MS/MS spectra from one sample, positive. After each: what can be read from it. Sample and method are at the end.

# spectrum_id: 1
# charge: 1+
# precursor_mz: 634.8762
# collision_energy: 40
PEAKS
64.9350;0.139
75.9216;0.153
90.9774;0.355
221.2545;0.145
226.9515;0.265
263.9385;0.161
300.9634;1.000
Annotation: Reads as inorganic or metal-containing ion. Confidence 0.65. RT 505 s.

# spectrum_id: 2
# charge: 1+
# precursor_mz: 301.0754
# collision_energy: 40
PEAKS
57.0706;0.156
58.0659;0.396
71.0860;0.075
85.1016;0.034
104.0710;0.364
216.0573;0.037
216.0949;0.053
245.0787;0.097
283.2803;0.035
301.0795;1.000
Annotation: Tentative composition C18H15NaOP+. Another ion of the same compound would help confirm this. The spectrum may be mixed. RT 485 s.

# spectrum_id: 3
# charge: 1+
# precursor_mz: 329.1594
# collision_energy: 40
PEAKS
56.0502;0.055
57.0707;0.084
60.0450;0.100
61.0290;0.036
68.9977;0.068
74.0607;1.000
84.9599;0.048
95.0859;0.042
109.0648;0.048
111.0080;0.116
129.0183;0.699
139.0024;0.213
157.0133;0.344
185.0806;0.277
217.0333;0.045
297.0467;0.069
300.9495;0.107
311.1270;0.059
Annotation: Low-mass fragments fit 111.0080 C5H3O3+, 74.0607 C3H8NO+, 60.0450 C2H6NO+, 57.0707 C4H9+, 56.0502 C3H6N+. RT 478 s.

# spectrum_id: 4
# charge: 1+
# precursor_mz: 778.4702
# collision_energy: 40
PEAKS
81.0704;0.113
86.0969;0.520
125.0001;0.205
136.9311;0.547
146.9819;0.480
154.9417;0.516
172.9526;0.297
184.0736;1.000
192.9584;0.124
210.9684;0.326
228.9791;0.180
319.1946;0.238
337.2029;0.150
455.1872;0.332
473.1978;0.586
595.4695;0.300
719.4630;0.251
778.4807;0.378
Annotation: Low-mass fragments fit 86.0969 C5H12N+, 81.0704 C6H9+. The spectrum may be mixed. RT 460 s.

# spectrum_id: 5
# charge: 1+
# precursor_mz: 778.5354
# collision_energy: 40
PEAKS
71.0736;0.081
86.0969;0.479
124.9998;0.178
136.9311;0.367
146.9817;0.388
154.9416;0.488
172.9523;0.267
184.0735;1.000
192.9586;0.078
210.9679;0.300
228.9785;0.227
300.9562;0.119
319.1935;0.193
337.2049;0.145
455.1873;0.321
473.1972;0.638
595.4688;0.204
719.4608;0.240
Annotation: Ion formula C42H78NNaO8P+; adduct and structure open. Class: Glycerophospholipids. A better scan would help confirm this. Confidence 0.95. RT 457 s.
Fragment ions: 337.2049: C22H27NO2+•; 319.1935: C22H25NO+•; 228.9785: C7H4NO6P+•; 172.9523: C4NO5P+•; 146.9817: C2H5NaO4P+; 86.0969: C5H12N+

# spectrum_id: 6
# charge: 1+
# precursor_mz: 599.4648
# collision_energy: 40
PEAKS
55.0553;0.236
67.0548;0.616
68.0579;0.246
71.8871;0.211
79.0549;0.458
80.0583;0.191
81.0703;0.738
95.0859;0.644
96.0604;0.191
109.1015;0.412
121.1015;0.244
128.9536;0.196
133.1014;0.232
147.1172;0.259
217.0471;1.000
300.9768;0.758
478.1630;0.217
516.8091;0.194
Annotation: Low-mass fragments fit 147.1172 C11H15+, 133.1014 C10H13+, 121.1015 C9H13+, 109.1015 C8H13+, 95.0859 C7H11+, 81.0703 C6H9+, 79.0549 C6H7+, 67.0548 C5H7+. The spectrum may be mixed. RT 504 s.

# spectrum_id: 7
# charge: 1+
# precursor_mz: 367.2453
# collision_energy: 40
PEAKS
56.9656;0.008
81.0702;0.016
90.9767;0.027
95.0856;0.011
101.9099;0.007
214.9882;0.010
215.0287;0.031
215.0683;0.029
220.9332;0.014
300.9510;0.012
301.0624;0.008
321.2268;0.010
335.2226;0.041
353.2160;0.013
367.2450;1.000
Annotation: Low-mass fragments fit 95.0856 C7H11+, 81.0702 C6H9+. RT 458 s.

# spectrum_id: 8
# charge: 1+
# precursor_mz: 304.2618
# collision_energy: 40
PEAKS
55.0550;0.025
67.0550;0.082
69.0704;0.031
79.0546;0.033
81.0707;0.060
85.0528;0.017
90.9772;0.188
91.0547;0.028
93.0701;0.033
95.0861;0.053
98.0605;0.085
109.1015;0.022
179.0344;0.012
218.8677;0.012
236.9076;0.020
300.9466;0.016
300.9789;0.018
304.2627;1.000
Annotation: Low-mass fragments fit 109.1015 C8H13+, 98.0605 C5H8NO+, 95.0861 C7H11+, 93.0701 C7H9+, 91.0547 C7H7+, 81.0707 C6H9+, 79.0546 C6H7+, 69.0704 C5H9+, 67.0550 C5H7+, 55.0550 C4H7+. RT 504 s.

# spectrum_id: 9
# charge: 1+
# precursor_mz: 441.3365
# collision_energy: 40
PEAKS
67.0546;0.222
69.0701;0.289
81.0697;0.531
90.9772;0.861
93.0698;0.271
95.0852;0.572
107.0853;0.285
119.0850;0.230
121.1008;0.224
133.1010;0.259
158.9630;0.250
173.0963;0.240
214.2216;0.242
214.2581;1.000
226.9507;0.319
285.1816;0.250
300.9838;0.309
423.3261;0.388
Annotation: Tentative composition C29H45O3+. Confidence 0.59. The spectrum may be mixed. RT 505 s.
Fragment ions: 423.3261: C29H43O2+ (loss of H2O); 173.0963: C12H13O+; 133.1010: C10H13+; 121.1008: C9H13+; 119.0850: C9H11+; 107.0853: C8H11+; 95.0852: C7H11+; 93.0698: C7H9+; 81.0697: C6H9+; 69.0701: C5H9+; 67.0546: C5H7+

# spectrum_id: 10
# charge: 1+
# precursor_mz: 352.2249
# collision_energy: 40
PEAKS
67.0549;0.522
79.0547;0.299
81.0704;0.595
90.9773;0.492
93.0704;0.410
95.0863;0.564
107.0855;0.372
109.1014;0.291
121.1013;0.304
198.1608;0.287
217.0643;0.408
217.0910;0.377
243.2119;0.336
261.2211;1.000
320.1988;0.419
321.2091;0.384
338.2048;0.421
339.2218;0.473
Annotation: Mass differences fit CH4O to 320.1988. Low-mass fragments fit 121.1013 C9H13+, 109.1014 C8H13+, 107.0855 C8H11+, 95.0863 C7H11+, 93.0704 C7H9+, 81.0704 C6H9+, 79.0547 C6H7+, 67.0549 C5H7+. RT 450 s.

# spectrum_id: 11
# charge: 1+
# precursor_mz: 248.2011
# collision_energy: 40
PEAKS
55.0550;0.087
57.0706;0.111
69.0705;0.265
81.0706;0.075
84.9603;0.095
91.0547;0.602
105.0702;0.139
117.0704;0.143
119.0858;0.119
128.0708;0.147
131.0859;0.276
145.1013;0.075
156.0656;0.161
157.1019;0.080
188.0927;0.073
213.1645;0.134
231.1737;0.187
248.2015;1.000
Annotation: C16H26NO+; most likely C16H25NO as [M+H]+. No structure assigned. Confidence 0.70. The spectrum may be mixed. RT 457 s.
Candidates for C16H25NO [M+H]+, with the chance of each: 10-phenyldecanamide, NC(=O)CCCCCCCCCc1ccccc1: 0.39; none of these: 0.61
Fragment ions: 248.2015: C16H26NO+ (precursor); 213.1645: C16H21+ (loss of H2O + NH3); 145.1013: C11H13+ (loss of C5H13NO); 131.0859: C10H11+ (loss of C6H15NO); 119.0858: C9H11+ (loss of C7H15NO); 117.0704: C9H9+ (loss of C7H17NO); 105.0702: C8H9+ (loss of C8H17NO); 91.0547: C7H7+ (loss of C9H19NO); 81.0706: C6H9+ (loss of C10H17NO); 69.0705: C5H9+ (loss of C11H17NO); 57.0706: C4H9+ (loss of C12H17NO); 55.0550: C4H7+ (loss of C12H19NO)

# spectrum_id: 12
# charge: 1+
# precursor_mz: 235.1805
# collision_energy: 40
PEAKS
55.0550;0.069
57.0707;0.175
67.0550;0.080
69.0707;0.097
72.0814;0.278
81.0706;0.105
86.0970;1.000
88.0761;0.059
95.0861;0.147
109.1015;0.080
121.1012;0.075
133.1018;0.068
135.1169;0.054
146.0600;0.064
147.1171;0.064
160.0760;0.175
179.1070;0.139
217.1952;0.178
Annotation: Formula candidates: C14H23N2O+ (76% of fragment height). Top candidate: [M+H]+ of C14H22N2O. If C14H23N2O+: peaks explained: 147.1171 C11H15+, 135.1169 C10H15+, 133.1018 C10H13+, 121.1012 C9H13+, 109.1015 C8H13+, 95.0861 C7H11+, 88.0761 C4H10NO+, 86.0970 C5H12N+, 81.0706 C6H9+, 72.0814 C4H10N+, 69.0707 C5H9+, 67.0550 C5H7+, 57.0707 C4H9+, 55.0550 C4H7+. The spectrum may be mixed. RT 481 s.

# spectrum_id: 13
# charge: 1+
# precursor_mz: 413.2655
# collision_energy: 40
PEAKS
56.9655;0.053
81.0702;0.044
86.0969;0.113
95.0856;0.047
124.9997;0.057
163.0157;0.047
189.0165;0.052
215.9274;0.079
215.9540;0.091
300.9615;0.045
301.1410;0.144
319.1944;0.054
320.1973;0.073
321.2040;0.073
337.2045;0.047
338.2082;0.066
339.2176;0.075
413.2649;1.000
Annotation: Low-mass fragments fit 95.0856 C7H11+, 86.0969 C5H12N+, 81.0702 C6H9+. Often a marker: 86.0969 (leucine or isoleucine immonium); isomers are possible. The spectrum may be mixed. RT 468 s.

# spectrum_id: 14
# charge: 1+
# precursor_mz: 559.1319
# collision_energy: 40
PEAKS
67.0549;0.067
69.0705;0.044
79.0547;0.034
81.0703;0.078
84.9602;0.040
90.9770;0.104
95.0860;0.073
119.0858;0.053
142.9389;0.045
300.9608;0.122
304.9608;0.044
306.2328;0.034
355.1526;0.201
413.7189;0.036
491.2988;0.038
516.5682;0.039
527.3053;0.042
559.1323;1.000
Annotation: Low-mass fragments fit 119.0858 C9H11+, 95.0860 C7H11+, 81.0703 C6H9+, 79.0547 C6H7+, 69.0705 C5H9+, 67.0549 C5H7+. RT 504 s.

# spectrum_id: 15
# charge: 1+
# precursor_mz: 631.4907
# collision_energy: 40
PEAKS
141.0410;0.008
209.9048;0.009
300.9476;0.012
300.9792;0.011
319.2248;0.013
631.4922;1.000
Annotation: Tentative composition C37H68NaO6+. RT 494 s.

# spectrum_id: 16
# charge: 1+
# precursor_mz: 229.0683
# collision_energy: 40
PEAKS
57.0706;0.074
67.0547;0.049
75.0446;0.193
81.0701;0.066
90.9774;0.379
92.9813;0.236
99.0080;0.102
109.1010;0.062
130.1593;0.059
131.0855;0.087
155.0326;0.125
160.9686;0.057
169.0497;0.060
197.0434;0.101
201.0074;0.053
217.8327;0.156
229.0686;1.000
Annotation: Low-mass fragments fit 131.0855 C10H11+, 75.0446 C3H7O2+, 67.0547 C5H7+, 57.0706 C4H9+. The spectrum may be mixed. RT 469 s.

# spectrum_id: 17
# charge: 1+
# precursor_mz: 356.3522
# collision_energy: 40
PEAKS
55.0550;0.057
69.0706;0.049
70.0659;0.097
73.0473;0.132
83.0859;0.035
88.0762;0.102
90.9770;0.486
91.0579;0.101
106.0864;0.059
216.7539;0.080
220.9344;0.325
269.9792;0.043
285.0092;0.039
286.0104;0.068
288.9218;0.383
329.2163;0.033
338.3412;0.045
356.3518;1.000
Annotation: Ion formula C22H46NO2+; adduct and structure open. Another ion of the same compound would help confirm this. Much of the strong signal is not assigned to this ion. The spectrum may be mixed. RT 479 s.

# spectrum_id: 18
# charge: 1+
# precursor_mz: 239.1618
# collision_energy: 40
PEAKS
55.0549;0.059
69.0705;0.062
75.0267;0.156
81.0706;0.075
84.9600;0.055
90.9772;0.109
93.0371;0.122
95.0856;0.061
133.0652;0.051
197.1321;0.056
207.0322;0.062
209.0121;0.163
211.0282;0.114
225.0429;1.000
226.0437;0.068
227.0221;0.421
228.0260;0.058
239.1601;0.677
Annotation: Reads as siloxane background ion. Confidence 0.95. RT 466 s.

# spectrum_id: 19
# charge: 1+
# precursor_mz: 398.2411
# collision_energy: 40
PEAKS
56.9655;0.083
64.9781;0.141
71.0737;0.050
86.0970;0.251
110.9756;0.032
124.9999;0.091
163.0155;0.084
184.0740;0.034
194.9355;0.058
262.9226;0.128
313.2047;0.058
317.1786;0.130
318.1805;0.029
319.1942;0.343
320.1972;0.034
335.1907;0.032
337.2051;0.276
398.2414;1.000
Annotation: Low-mass fragments fit 86.0970 C5H12N+. The spectrum may be mixed. RT 481 s.

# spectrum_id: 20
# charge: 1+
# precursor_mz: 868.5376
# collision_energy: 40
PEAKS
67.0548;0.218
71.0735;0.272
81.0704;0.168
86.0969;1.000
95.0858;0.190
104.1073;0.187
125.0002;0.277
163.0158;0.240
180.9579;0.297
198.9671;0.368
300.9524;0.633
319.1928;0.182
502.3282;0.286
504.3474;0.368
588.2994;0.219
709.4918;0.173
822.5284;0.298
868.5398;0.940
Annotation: Low-mass fragments fit 104.1073 C5H14NO+, 95.0858 C7H11+, 86.0969 C5H12N+, 81.0704 C6H9+, 67.0548 C5H7+. Often a marker: 104.1073 (choline); isomers are possible. RT 477 s.

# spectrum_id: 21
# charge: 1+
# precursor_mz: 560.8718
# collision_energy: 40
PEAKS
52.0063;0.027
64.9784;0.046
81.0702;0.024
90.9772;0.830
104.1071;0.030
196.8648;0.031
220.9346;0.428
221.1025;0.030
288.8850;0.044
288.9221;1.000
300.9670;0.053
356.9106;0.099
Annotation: Reads as inorganic or metal-containing ion. Confidence 0.80. RT 495 s.

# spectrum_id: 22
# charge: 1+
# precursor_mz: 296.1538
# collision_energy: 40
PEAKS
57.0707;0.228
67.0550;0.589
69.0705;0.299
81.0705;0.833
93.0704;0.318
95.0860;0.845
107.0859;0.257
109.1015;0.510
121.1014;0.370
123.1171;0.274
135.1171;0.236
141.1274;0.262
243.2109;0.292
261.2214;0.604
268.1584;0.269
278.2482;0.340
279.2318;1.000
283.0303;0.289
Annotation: Low-mass fragments fit 135.1171 C10H15+, 123.1171 C9H15+, 121.1014 C9H13+, 109.1015 C8H13+, 107.0859 C8H11+, 95.0860 C7H11+, 93.0704 C7H9+, 81.0705 C6H9+, 69.0705 C5H9+, 67.0550 C5H7+, 57.0707 C4H9+. The spectrum may be mixed. RT 461 s.

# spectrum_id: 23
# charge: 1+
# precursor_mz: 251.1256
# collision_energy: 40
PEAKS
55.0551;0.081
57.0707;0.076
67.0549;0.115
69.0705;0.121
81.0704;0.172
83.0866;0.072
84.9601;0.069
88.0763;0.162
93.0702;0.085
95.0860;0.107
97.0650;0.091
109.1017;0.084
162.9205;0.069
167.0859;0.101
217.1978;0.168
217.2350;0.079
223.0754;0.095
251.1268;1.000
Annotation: Tentative composition C12H20NaO4+. The call may need more than this one scan. Confidence 0.79. RT 465 s.
Fragment ions: 251.1268: C12H20NaO4+ (precursor); 109.1017: C8H13+ (loss of C4H7NaO4); 97.0650: C6H9O+ (loss of C6H11NaO3); 95.0860: C7H11+ (loss of C5H9NaO4); 93.0702: C7H9+ (loss of C5H11NaO4); 83.0866: C6H11+ (loss of C6H9NaO4); 81.0704: C6H9+ (loss of C6H11NaO4); 69.0705: C5H9+ (loss of C7H11NaO4); 67.0549: C5H7+ (loss of C7H13NaO4); 57.0707: C4H9+ (loss of C8H11NaO4); 55.0551: C4H7+ (loss of C8H13NaO4)

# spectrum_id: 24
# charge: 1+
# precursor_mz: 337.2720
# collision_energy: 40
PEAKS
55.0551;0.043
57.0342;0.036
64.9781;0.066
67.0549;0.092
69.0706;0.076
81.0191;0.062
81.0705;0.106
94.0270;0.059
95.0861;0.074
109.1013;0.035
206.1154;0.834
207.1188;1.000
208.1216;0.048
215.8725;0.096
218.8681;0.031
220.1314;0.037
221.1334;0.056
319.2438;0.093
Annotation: Tentative composition C21H37O3+. A better scan would help confirm this. Much of the strong signal is not assigned to this ion. The spectrum may be mixed. RT 466 s.

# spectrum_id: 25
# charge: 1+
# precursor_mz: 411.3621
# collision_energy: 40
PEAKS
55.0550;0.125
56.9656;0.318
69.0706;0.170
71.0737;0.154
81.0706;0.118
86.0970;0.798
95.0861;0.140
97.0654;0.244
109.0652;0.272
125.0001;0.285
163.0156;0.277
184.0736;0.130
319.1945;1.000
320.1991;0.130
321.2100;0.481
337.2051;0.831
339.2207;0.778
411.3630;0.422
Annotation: Low-mass fragments fit 109.0652 C7H9O+, 97.0654 C6H9O+, 95.0861 C7H11+, 86.0970 C5H12N+, 81.0706 C6H9+, 69.0706 C5H9+, 55.0550 C4H7+. The spectrum may be mixed. RT 459 s.

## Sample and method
Source: Triticum aestivum
Instrument: Thermo Q Exactive HF-X Orbitrap
Sample metadata: method: positive polarity, C18; extract: 80% methanol; material: grain; strain: Zhengmai 7698; cultivar: ZM7698; sample source: wheat grains
Data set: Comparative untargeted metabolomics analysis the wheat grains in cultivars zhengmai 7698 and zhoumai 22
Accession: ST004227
